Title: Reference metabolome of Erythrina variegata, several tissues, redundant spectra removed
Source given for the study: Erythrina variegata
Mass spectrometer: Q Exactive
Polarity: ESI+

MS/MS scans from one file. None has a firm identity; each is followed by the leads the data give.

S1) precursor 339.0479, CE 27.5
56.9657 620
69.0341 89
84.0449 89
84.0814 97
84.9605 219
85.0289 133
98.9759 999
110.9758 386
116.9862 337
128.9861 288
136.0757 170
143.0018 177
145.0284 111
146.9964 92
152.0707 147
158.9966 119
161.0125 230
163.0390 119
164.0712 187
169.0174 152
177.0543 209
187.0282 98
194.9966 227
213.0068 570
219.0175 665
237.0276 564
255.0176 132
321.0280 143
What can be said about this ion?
Likely calcium adduct ion: CaC9H17NO10+.

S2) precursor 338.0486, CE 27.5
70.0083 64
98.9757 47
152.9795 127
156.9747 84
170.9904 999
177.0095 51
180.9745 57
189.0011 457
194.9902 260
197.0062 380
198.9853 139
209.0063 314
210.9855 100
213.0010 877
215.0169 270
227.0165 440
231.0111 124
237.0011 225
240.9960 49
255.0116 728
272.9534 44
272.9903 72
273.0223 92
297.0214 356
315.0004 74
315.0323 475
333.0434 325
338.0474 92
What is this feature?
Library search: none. Formula candidates: C12H13NNaO9+, score 0.44; C18H12NO4S+, score 0.19. Neutral losses: C5H7NO3 to 209.0063.

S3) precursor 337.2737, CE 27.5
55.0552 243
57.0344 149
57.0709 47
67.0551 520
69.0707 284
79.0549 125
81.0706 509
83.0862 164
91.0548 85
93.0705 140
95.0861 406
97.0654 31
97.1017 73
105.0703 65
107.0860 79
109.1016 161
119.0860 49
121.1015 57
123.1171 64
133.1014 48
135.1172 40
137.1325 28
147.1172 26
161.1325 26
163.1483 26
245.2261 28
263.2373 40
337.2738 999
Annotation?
Probably MG 18:2, C21H38O4, as [M+H-H2O]+.
Peak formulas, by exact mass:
55.0552: C4H7+
57.0344: C3H5O+
57.0709: C4H9+
67.0551: C5H7+
69.0707: C5H9+
79.0549: C6H7+
81.0706: C6H9+
83.0862: C6H11+
91.0548: C7H7+
93.0705: C7H9+
95.0861: C7H11+
97.0654: C6H9O+
97.1017: C7H13+
105.0703: C8H9+
107.0860: C8H11+
109.1016: C8H13+
119.0860: C9H11+
121.1015: C9H13+
123.1171: C9H15+
133.1014: C10H13+
135.1172: C10H15+
137.1325: C10H17+
147.1172: C11H15+ (C10H22O3 lost)
161.1325: C12H17+ (C9H20O3 lost)
163.1483: C12H19+ (C9H18O3 lost)
245.2261: C18H29+ (C3H8O3 lost)
263.2373: C18H31O+ (C3H6O2 lost)
337.2738: C21H37O3+ (precursor)
